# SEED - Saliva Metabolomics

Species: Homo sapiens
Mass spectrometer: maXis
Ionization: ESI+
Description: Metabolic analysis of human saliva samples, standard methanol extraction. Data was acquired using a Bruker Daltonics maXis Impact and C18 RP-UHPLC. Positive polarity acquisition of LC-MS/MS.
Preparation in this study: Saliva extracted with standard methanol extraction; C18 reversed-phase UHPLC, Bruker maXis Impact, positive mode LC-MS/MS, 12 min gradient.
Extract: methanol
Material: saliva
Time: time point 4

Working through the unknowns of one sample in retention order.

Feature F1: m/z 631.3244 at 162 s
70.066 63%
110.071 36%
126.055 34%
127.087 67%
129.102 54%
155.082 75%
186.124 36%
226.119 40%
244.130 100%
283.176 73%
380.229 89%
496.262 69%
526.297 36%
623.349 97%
Low-mass fragments fit 70.066 C4H8N+.

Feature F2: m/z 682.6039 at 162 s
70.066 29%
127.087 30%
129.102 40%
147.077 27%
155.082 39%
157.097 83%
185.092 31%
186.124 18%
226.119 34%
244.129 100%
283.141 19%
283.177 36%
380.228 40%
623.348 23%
Low-mass fragments fit 70.066 C4H8N+.

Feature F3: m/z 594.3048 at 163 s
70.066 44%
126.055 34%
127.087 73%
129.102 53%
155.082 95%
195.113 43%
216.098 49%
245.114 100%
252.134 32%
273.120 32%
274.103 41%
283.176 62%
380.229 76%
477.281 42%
Low-mass fragments fit 70.066 C4H8N+.

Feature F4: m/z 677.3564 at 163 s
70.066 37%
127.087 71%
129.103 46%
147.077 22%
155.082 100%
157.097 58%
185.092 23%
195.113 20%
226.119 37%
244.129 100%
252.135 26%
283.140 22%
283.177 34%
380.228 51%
Low-mass fragments fit 70.066 C4H8N+.

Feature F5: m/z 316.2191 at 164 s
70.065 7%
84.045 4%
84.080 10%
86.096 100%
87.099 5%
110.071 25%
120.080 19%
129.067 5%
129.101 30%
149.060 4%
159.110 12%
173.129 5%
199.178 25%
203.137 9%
Low-mass fragments fit 86.096 C5H12N+, 84.080 C5H10N+, 70.065 C4H8N+.

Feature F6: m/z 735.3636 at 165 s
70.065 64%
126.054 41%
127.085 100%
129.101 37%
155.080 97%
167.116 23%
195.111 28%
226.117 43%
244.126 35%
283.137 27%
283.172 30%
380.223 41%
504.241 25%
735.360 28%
Low-mass fragments fit 70.065 C4H8N+.

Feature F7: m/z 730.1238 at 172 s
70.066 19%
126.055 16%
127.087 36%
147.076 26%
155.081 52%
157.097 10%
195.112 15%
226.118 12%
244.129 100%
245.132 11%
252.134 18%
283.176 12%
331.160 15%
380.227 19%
Low-mass fragments fit 147.076 C5H11N2O3+, 70.066 C4H8N+.

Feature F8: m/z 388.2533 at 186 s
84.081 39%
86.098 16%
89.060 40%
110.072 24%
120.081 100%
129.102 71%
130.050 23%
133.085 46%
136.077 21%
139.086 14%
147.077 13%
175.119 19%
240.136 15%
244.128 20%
Low-mass fragments fit 89.060 C4H9O2+, 86.098 C5H12N+, 84.081 C5H10N+.

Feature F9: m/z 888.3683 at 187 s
136.076 23% <C8H10NO+>
202.082 61%
248.088 12%
249.160 13%
277.154 13%
337.150 9%
365.145 100%
366.147 20%
411.150 19%
478.227 37%
479.230 10%
524.232 9%
641.289 14%
888.368 24% <precursor>
Ion C39H54N9O15+, likely [M+H]+ of C39H53N9O15; structure open.
Chance of each structure for C39H53N9O15 [M+H]+: CC(C)CC(NC(=O)C(Cc1ccc(O)cc1)NC(=O)C(CC(N)=O)NC(=O)C(N)CO)C(=O)NC(Cc1ccc(O)cc1)C(=O)NC(CC(=O)O)C(=O)NC(CC(N)=O)C(=O)O (in silico) 0.15 | none of these 0.85

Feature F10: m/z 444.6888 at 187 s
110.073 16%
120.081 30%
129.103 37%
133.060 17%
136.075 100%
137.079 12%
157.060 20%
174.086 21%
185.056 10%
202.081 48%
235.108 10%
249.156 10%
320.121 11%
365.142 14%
Unassigned.

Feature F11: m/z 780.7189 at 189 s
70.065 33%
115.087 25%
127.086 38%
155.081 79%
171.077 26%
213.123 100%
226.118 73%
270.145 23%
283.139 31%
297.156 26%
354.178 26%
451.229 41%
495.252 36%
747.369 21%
Low-mass fragments fit 115.087 C5H11N2O+, 70.065 C4H8N+.

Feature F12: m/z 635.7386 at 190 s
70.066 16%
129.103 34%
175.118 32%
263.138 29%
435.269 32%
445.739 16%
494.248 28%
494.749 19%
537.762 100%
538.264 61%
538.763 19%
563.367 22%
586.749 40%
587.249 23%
Mass differences fit H3PO4 to 537.762. Low-mass fragments fit 70.066 C4H8N+.

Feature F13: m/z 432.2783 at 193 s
84.045 12% <C4H6NO+>
86.096 24% <C5H12N+>
89.060 98% <C4H9O2+>
110.071 22%
120.081 22% <C8H10N+>
129.102 21%
133.085 100% <C6H13O3+>
147.077 15%
177.112 29% <C8H17O4+>
181.116 13%
195.112 15%
271.060 75%
389.217 13%
415.251 12%
Tentative composition C18H42NO10+. This scan alone may not settle the call.

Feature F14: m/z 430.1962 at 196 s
70.065 13% <C4H8N+>
86.097 11% <C5H12N+>
110.071 21% <C5H8N3+>
120.081 42% <C8H10N+>
129.102 12%
136.076 100% <C8H10NO+>
166.086 33% <C9H12NO2+>
184.074 20% <C7H10N3O3+>
192.102 69% <C11H14NO2+>
193.105 13%
219.151 12% <C13H19N2O+>
237.123 22%
267.133 12% <C13H19N2O4+>
284.123 19% <C12H18N3O5+>
[M+H]+ of C22H27N3O6; a weak lead is Tyr-Thr-Phe, CC(O)C(NC(=O)C(N)Cc1ccc(O)cc1)C(=O)NC(Cc1ccccc1)C(=O)O or something close to it. Likely class: Carboxylic acids and derivatives.
Chance of each structure for C22H27N3O6 [M+H]+: Tyr-Thr-Phe, CC(O)C(NC(=O)C(N)Cc1ccc(O)cc1)C(=O)NC(Cc1ccccc1)C(=O)O 0.68 | none of these 0.32

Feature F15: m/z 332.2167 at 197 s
84.081 2%
86.097 39% <C5H12N+>
87.057 5% <C3H7N2O+>
87.101 2%
103.055 2%
110.072 5% <C5H8N3+>
120.082 3%
121.082 2%
128.108 13% <C7H14NO+>
132.102 2%
136.077 3%
173.129 100% <C8H17N2O2+>
174.131 4%
201.124 3%
Tentative composition C15H30N3O5+. This scan alone may not settle the call.
Chance of each structure for C15H29N3O5 [M+H]+: Ser-Ile-Ile, CCC(C)C(NC(=O)C(NC(=O)C(N)CO)C(C)CC)C(=O)O 0.10 | Ser-Ile-Leu, CCC(C)C(NC(=O)C(N)CO)C(=O)NC(CC(C)C)C(=O)O 0.07 | Ser-Leu-Leu, CC(C)CC(NC(=O)C(CC(C)C)NC(=O)C(N)CO)C(=O)O 0.03 | none of these 0.80

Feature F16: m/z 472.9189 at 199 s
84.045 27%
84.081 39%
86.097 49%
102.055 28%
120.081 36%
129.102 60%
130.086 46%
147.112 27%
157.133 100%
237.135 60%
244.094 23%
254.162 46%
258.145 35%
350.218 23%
Low-mass fragments fit 147.112 C6H15N2O2+, 102.055 C4H8NO2+, 86.097 C5H12N+, 84.081 C5H10N+, 84.045 C4H6NO+.

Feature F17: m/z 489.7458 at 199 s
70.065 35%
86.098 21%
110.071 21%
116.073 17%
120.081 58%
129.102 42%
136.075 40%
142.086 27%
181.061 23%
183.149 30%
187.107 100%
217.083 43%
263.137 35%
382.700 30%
Low-mass fragments fit 116.073 C5H10NO2+, 86.098 C5H12N+, 70.065 C4H8N+.

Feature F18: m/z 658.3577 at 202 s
70.066 11% <C4H8N+>
279.133 100%
280.136 19%
324.203 14%
330.184 14%
338.200 41%
338.701 15%
368.203 15%
372.729 11%
386.725 47%
387.226 20%
435.252 19%
481.286 12%
544.274 13%
Tentative composition C32H48N7O8+.

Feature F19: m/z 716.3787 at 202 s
157.097 29% <C7H13N2O2+>
167.081 51% <C8H11N2O2+>
185.092 63% <C8H13N2O3+>
280.165 87%
298.176 97%
365.145 51%
383.154 68%
383.264 33%
411.258 37%
478.227 36%
496.238 100%
500.305 83%
514.248 70%
627.331 66% <C29H47N4O11+ (loss of C2H7N3O)>
Tentative composition C31H54N7O12+. This scan alone may not settle the call.

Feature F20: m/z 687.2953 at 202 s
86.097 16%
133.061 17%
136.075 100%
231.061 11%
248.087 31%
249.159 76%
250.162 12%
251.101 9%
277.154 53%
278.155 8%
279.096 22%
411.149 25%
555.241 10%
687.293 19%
Low-mass fragments fit 86.097 C5H12N+.

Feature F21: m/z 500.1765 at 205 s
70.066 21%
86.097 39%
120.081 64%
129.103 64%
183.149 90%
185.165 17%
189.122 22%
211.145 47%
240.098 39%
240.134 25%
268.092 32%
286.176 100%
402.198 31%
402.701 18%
Mass differences fit H3PO4 to 402.198. Low-mass fragments fit 86.097 C5H12N+, 70.066 C4H8N+.

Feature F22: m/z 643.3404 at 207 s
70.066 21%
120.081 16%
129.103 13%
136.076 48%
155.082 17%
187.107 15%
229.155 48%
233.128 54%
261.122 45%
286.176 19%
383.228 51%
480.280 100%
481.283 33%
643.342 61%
Low-mass fragments fit 70.066 C4H8N+.

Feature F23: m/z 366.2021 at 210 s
86.097 27% <C5H12N+>
87.056 4%
87.099 2%
110.073 1%
120.082 24% <C8H10N+>
121.084 3%
128.108 12% <C7H14NO+>
131.049 2%
155.119 1%
166.088 9% <C9H12NO2+>
173.128 100% <C8H17N2O2+>
174.131 7%
[M+H]+ of C18H27N3O5; a weak lead is Ser-Leu-Phe, CC(C)CC(NC(=O)C(N)CO)C(=O)NC(Cc1ccccc1)C(=O)O or something close to it. Likely class: Polypeptides.
Chance of each structure for C18H27N3O5 [M+H]+: Ser-Leu-Phe, CC(C)CC(NC(=O)C(N)CO)C(=O)NC(Cc1ccccc1)C(=O)O 0.26 | Ser-Ile-Phe, CCC(C)C(NC(=O)C(N)CO)C(=O)NC(Cc1ccccc1)C(=O)O 0.07 | none of these 0.67

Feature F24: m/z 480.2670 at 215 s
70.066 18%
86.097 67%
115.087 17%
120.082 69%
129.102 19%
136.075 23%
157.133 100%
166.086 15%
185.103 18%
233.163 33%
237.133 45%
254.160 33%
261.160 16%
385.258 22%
Low-mass fragments fit 120.082 C8H10N+, 115.087 C5H11N2O+, 86.097 C5H12N+, 70.066 C4H8N+.

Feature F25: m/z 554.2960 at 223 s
70.066 44% <C4H8N+>
120.081 89% <C8H10N+>
126.055 33% <C6H8NO2+>
181.115 40%
195.113 77% <C10H15N2O2+>
219.149 50%
279.134 97%
292.166 54%
361.224 22%
376.186 62%
389.219 100%
458.275 24%
473.242 29%
486.269 23% <C20H36N7O7+ (loss of C4H4O)>
Tentative composition C24H40N7O8+. The call may need more than this one scan.

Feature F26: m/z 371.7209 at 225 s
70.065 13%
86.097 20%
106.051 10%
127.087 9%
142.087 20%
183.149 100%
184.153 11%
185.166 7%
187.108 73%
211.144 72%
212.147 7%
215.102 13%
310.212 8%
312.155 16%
Low-mass fragments fit 86.097 C5H12N+, 70.065 C4H8N+.

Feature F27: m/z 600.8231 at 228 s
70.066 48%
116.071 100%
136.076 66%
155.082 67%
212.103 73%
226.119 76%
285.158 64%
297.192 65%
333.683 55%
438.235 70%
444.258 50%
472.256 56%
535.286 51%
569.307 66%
Low-mass fragments fit 116.071 C5H10NO2+, 70.066 C4H8N+.

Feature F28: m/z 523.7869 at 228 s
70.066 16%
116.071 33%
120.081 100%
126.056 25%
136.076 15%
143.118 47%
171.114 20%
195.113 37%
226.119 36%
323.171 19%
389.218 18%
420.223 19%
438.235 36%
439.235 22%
Low-mass fragments fit 116.071 C5H10NO2+, 70.066 C4H8N+.

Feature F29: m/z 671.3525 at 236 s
110.071 15% <C5H8N3+>
120.082 11% <C8H10N+>
136.076 27% <C8H10NO+>
173.128 60%
201.124 100%
202.127 10%
217.133 22%
263.139 43%
270.119 23%
300.192 42%
337.221 15%
502.273 13%
634.328 51%
635.329 15%
Tentative composition C32H47N8O8+. The call may need more than this one scan.
